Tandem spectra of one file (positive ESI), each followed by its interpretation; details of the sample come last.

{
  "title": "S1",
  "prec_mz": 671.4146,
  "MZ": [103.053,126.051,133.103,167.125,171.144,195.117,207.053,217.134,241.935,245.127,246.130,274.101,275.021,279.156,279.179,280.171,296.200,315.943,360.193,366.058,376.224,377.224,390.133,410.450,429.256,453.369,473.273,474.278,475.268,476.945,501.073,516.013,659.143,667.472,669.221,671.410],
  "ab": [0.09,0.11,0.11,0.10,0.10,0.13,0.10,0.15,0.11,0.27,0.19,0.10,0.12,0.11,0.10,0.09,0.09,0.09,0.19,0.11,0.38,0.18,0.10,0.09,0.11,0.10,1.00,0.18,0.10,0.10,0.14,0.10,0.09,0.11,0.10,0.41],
  "ion": ["C8H7+","","","","","C15H15+","","C13H17N2O+","","C14H17N2O2+","C11H20NO5+","C10H16N3O6+","","","","C19H22NO+","C20H26NO+","","","","","","C18H20N3O7+","","","","","","","","","","","","","precursor"]
}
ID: C35H55N6O7+; most likely C35H54N6O7 as [M+H]+. No structure assigned. Likely class: Polypeptides. A better scan would help confirm this. Elutes at 308 s.
Structure candidates for C35H54N6O7 [M+H]+, most likely first: CC(C)CC(NC(=O)C(Cc1ccccc1)NC(=O)C1CCCN1C(=O)C1CCCN1C(=O)C(NC(=O)C(N)C(C)C)C(C)C)C(=O)O 46% | CCC(C)C(NC(=O)C(Cc1ccccc1)NC(=O)C1CCCN1C(=O)C1CCCN1C(=O)C(NC(=O)C(N)C(C)C)C(C)C)C(=O)O (in silico) 4% | none of these 50%

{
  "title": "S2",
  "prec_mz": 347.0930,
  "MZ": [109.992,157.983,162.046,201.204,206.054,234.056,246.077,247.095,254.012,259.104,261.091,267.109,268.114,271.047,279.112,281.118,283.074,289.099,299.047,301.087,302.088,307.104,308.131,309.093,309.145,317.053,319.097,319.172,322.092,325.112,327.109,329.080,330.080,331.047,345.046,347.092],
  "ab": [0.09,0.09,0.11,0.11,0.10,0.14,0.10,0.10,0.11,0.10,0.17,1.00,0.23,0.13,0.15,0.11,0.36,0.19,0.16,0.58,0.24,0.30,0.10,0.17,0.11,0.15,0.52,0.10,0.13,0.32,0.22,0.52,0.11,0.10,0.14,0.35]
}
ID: Ion formula probably C21H15O5+. Some main peaks are unassigned, so the spectrum may be mixed. Elutes at 213 s.

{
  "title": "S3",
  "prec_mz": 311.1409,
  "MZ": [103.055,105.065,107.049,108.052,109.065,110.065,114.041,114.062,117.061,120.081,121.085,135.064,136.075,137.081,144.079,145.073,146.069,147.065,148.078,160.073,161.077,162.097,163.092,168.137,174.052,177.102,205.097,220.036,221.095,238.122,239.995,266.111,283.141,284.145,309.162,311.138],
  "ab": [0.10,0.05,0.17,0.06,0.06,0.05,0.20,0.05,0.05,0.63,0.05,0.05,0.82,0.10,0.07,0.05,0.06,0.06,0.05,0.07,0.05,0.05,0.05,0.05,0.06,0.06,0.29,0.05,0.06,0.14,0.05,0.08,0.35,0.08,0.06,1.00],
  "ion": ["C8H7+","C3H9N2O2+","C7H7O+","","C7H9O+","","","","","C8H10N+","","","C8H10NO+","","C10H10N+","","","","","","","","","","","C10H13N2O+","C11H13N2O2+","","C16H13O+","C16H16NO+","","","C17H19N2O2+","","","precursor"]
}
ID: C18H19N2O3+; most likely C18H18N2O3 as [M+H]+. No structure assigned. Elutes at 240 s.
Structure candidates, most likely first: cyclo(L-Tyr-Phe), O=C1NC(Cc2ccc(O)cc2)C(=O)NC1Cc1ccccc1 as [M+H]+ 29% | Tyr-Phe, NC(Cc1ccc(O)cc1)C(=O)NC(Cc1ccccc1)C(=O)O as [M+H-H2O]+ 8% | none of these 63%

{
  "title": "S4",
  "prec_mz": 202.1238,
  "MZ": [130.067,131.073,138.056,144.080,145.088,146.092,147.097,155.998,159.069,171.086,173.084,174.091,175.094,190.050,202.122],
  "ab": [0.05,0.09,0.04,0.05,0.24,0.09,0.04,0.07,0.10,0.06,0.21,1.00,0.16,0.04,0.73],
  "ion": ["C9H8N+","","","C10H10N+","","","","","","","","C11H12NO+","","","precursor"]
}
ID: Tentatively 6-ethoxy-2,4-dimethylquinoline, CCOc1ccc2nc(C)cc(C)c2c1 (C13H15NO, [M+H]+). Elutes at 228 s.
Structure candidates for C13H15NO [M+H]+, most likely first: 6-ethoxy-2,4-dimethylquinoline, CCOc1ccc2nc(C)cc(C)c2c1 63% | none of these 37%

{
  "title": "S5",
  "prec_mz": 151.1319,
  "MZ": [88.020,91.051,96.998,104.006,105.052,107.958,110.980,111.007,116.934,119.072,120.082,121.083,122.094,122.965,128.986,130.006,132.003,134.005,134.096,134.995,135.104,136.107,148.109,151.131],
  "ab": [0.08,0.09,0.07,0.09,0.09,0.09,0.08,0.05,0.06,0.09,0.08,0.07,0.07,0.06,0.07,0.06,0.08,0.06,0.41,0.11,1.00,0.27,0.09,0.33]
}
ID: Ion formula probably C10H16N+. What was isolated is the M+1 isotope of that ion. Elutes at 280 s.

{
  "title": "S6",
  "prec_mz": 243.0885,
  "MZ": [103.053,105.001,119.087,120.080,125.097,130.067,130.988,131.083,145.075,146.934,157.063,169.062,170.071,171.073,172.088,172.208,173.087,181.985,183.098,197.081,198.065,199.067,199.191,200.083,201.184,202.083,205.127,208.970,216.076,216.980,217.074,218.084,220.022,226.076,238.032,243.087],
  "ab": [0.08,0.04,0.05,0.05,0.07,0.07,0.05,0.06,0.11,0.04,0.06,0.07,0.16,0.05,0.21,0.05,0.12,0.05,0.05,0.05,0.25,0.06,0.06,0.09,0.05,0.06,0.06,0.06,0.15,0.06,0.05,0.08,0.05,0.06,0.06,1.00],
  "ion": ["C8H7+","","","","","C9H8N+","","C10H11+","C9H9N2+","","","","C10H8N3+","","C10H10N3+","","","","","C11H9N4+","C11H8N3O+","","","C11H10N3O+","","","","","C11H10N3O2+","","C10H9N4O2+","","","","","precursor"]
}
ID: Tentatively lumichrome, Cc1cc2nc3[nH]c(=O)[nH]c(=O)c3nc2cc1C (C12H10N4O2, [M+H]+). Likely class: Pteridines and derivatives. Elutes at 258 s.
Structure candidates for C12H10N4O2 [M+H]+, most likely first: lumichrome, Cc1cc2nc3[nH]c(=O)[nH]c(=O)c3nc2cc1C 62% | 9,10-dimethylbenzo[g]pteridine-2,4-dione, Cc1cccc2nc3c(=O)[nH]c(=O)nc-3n(C)c12 6% | 6,10-dimethylbenzo[g]pteridine-2,4-dione, Cc1cccc2c1nc1c(=O)[nH]c(=O)nc-1n2C 3% | none of these 29%

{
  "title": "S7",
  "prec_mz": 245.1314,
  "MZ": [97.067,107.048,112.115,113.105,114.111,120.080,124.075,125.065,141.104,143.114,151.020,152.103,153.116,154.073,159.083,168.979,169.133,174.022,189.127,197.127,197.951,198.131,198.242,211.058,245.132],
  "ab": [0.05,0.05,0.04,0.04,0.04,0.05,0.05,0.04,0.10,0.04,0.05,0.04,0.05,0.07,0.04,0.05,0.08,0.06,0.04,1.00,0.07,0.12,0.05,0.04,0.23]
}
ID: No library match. Ranked ion formulas (unconfirmed): C14H17N2O2+ (48% of fragment height). Mass differences fit CH4S to 197.127. Elutes at 243 s.

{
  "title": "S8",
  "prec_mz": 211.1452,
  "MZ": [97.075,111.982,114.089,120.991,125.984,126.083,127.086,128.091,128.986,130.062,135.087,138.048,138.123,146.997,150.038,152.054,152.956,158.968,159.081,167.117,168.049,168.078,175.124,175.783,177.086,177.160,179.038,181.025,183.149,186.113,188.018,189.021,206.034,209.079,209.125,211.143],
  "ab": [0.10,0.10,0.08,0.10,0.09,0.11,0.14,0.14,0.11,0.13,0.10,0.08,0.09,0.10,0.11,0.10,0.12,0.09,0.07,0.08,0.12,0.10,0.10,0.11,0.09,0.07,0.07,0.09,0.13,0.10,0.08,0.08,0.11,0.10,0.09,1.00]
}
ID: Ion formula probably C11H19N2O2+. Elutes at 217 s.

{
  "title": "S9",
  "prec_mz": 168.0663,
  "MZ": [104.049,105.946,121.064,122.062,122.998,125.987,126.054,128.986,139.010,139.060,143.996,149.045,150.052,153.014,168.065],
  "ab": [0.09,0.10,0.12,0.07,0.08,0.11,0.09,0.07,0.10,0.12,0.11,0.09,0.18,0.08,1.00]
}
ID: C8H10NO3+; most likely C8H9NO3 as [M+H]+. No structure assigned. Elutes at 267 s.

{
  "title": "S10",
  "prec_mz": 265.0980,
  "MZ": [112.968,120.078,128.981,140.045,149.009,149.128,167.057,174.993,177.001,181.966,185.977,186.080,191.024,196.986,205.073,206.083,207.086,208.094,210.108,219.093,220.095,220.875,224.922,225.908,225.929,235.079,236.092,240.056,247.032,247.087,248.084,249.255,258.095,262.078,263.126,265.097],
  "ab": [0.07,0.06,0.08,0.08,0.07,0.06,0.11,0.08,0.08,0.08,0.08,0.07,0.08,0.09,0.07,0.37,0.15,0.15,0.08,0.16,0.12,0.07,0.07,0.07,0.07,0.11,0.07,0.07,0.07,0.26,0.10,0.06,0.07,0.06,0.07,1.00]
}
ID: Ion formula probably C16H13N2O2+. Elutes at 251 s.

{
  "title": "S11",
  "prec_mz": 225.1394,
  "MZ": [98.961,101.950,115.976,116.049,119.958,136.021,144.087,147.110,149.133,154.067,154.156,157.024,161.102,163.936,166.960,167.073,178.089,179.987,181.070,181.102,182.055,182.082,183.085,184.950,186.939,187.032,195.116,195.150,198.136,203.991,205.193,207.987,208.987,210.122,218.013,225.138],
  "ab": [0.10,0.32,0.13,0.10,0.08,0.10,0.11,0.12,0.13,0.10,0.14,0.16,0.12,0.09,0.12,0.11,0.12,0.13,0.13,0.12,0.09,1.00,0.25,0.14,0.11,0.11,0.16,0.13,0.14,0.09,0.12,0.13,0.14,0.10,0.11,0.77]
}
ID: Ion formula probably C15H17N2+. A better scan would help confirm this. Some main peaks are unassigned, so the spectrum may be mixed. Elutes at 282 s.

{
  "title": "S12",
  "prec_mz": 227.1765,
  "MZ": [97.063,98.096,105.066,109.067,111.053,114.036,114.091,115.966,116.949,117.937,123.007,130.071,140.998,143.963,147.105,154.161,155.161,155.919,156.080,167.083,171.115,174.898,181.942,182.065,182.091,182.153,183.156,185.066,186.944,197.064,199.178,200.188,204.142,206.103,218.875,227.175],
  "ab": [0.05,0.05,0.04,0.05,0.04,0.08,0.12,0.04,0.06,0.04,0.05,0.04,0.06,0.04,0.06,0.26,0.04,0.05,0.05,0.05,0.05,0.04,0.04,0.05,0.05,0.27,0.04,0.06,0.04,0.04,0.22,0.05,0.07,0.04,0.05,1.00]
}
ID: Ion formula C12H23N2O2+; adduct and structure open. A better scan would help confirm this. Elutes at 279 s.

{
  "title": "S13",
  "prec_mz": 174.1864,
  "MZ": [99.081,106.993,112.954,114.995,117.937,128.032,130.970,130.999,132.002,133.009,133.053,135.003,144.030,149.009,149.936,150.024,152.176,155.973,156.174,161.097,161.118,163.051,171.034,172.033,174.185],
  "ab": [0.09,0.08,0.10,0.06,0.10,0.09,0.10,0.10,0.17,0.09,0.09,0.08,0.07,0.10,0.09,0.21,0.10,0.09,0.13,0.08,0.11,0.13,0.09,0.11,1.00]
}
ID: Ion formula probably C10H24NO+. A better scan would help confirm this. Some main peaks are unassigned, so the spectrum may be mixed. Elutes at 266 s.

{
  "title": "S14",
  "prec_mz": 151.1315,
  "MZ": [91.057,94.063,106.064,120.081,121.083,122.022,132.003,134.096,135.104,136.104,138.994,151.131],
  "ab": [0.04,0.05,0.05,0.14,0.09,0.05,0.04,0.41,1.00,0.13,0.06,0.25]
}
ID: Ion formula probably C10H16N+. What was isolated is the M+1 isotope of that ion. Elutes at 308 s.

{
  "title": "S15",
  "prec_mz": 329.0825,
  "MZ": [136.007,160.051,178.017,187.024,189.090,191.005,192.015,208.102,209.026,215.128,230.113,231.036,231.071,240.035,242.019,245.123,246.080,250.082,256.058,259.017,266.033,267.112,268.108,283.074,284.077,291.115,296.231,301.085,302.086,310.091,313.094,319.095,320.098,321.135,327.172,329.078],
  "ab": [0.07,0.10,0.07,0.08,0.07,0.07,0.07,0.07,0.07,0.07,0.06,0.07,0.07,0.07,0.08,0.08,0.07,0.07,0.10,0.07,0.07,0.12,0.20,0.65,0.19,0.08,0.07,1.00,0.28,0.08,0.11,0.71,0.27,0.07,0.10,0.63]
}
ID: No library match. No confident formula. Mass differences fit CO to 301.085, CH2O2 to 283.074. Elutes at 213 s.

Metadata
Sample origin: Streptococcus infantis
Acquired on: maXis
Material: biofilm extract
Dataset: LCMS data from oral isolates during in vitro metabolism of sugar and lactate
